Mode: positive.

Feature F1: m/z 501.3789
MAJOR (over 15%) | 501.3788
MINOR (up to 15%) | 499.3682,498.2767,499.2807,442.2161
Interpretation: Tentative composition C28H53O7+. This ion alone may not settle the call. Elutes at 485 s.

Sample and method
Organism: Homo sapiens
Instrument: maXis
Study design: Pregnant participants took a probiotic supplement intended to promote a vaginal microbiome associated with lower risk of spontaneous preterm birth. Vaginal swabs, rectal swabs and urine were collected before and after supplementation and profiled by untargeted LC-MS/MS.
Sample metadata: material: rectal swab; treatment: before probiotic supplement; method: C18 RP-UHPLC, positive, Bruker maXis Impact; clinical group: pregnant
Title: Seed - Probiotic Supplement During Pregnancy
MassIVE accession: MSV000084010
